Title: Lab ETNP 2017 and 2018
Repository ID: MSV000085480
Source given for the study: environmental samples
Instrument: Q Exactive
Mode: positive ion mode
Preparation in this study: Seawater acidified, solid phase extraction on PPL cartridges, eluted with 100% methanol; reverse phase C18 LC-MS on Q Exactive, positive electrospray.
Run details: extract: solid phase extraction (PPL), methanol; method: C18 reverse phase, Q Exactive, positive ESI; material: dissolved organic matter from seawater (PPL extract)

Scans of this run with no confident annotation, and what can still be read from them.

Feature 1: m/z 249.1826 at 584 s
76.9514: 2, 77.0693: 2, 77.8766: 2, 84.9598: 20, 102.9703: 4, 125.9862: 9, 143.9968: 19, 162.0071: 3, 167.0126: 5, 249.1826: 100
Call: Best ion formula, uncertain: C14H26NaO2+. This scan alone may not settle the call.

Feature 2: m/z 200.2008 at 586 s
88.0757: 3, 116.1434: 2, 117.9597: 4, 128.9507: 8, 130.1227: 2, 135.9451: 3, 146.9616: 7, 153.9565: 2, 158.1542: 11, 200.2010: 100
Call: Likely formula C12H25NO ([M+H]+, ion C12H26NO+).

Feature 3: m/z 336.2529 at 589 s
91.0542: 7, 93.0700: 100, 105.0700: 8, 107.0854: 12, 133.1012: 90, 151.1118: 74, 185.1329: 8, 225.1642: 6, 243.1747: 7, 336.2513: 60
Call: Ranked ion formulas (unconfirmed): C20H34NO3+ (score 0.85, explains 92%). Assuming C20H34NO3+: fragments: 243.1747 C17H23O+, 225.1642 C17H21+, 151.1118 C10H15O+, 133.1012 C10H13+, 107.0854 C8H11+, 105.0700 C8H9+, 93.0700 C7H9+, 91.0542 C7H7+. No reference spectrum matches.

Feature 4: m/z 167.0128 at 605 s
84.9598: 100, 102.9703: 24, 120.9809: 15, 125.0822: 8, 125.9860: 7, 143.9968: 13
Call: Reads as inorganic or metal-containing ion.

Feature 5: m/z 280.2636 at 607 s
81.0701: 59 [C6H9+ (loss of C12H25NO)], 83.0856: 36 [C6H11+ (loss of C12H23NO)], 95.0856: 71 [C7H11+ (loss of C11H23NO)], 97.1011: 21 [C7H13+ (loss of C11H21NO)], 109.1012: 43 [C8H13+ (loss of C10H21NO)], 219.0572: 51, 220.0605: 100, 245.2268: 45 [C18H29+ (loss of H2O + NH3)], 263.2371: 36 [C18H31O+ (loss of NH3)], 280.2631: 27 [C18H34NO+ precursor]
Call: Composition C18H34NO+; not identified further.

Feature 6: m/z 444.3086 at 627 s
83.0856: 23 [C6H11+], 89.0599: 8 [C4H9O2+], 98.9842: 7 [H4O4P+], 101.0962: 33 [C6H13O+], 124.9998: 4 [C2H6O4P+], 143.0107: 11 [C2H8O5P+], 199.0731: 100 [C6H16O5P+], 299.1621: 83 [C12H28O6P+ (loss of C8H19NO)], 315.1805: 7, 399.2505: 44 [C18H40O7P+ (loss of C2H7N)]
Call: Likely formula C20H43O7P ([M+NH4]+, ion C20H47NO7P+).
Chance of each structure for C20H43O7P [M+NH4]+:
  10% CCCCCCOCCOP(=O)(OCCOCCCC)OCCOCCCC (in silico)
  90% not listed

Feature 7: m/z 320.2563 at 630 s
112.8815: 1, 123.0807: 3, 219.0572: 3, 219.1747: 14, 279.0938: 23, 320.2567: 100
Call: Composition C18H35NNaO2+; not identified further. This ion alone may not settle the call.

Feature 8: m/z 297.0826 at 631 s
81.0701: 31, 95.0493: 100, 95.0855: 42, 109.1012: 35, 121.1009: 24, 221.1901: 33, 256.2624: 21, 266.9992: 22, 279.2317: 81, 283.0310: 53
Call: Low-mass fragments fit 95.0855 C7H11+, 95.0493 C6H7O+, 81.0701 C6H9+. No formula scored well. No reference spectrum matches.

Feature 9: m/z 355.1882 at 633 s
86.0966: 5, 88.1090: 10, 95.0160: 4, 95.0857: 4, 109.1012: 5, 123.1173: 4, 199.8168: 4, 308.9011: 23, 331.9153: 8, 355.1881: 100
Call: Low-mass fragments fit 123.1173 C9H15+, 109.1012 C8H13+, 95.0857 C7H11+, 86.0966 C5H12N+. Commonly read as 86.0966 (leucine or isoleucine immonium), though other structures fit. No formula scored well. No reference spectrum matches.

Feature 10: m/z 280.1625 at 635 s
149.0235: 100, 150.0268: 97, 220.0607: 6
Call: Likely formula C16H22O4 ([M+H]+, ion C16H23O4+). Class: Benzene and substituted derivatives. The selected precursor is its M+1 isotope peak.

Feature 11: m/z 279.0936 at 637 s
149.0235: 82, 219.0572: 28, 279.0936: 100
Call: Best ion formula, uncertain: C8H15N4O7+.

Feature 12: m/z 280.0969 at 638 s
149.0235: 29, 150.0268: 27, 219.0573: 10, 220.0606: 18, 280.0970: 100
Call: Composition C18H16OP+; not identified further. The selected precursor is its M+1 isotope peak.

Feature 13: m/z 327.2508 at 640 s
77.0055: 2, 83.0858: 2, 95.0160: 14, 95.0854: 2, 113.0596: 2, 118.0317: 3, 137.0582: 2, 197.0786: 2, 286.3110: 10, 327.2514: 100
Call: Composition C17H36NaO4+; not identified further. This ion alone may not settle the call.

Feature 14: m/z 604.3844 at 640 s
87.0442: 34 [C4H7O2+], 121.0648: 17 [C8H9O+], 163.0754: 12 [C10H11O2+], 177.1275: 100 [C12H17O+], 207.1017: 61 [C12H15O3+], 219.1381: 8 [C14H19O2+], 263.1644: 63 [C16H23O3+]
Call: [M+NH4]+ of C34H50O8, probably Cc1cc(CCC(=O)OCCOCCOCCOC(=O)CCc2cc(C)c(O)c(C(C)(C)C)c2)cc(C(C)(C)C)c1O. Class: Benzene and substituted derivatives.
Chance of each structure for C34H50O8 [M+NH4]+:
  85% Cc1cc(CCC(=O)OCCOCCOCCOC(=O)CCc2cc(C)c(O)c(C(C)(C)C)c2)cc(C(C)(C)C)c1O
  15% not listed

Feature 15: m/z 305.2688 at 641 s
85.1012: 25 [C6H13+], 89.0598: 100, 109.1013: 35 [C8H13+ (loss of C9H24O4)], 151.0970: 38 [C6H15O4+ (loss of C11H22)], 157.1011: 40, 161.1322: 27 [C12H17+ (loss of C5H20O4)], 171.1177: 20, 199.1475: 19, 217.1586: 50, 287.2373: 68
Call: [M+H]+ of C17H36O4; a weak lead is 2-[2-(2-undecoxyethoxy)ethoxy]ethanol, CCCCCCCCCCCOCCOCCOCCO or something close to it. Class: Organooxygen compounds.
Chance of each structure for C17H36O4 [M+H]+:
  57% 2-[2-(2-undecoxyethoxy)ethoxy]ethanol, CCCCCCCCCCCOCCOCCOCCO
  4% 2-[2-[2-(8-methyldecoxy)ethoxy]ethoxy]ethanol, CCC(C)CCCCCCCOCCOCCOCCO
  39% not listed
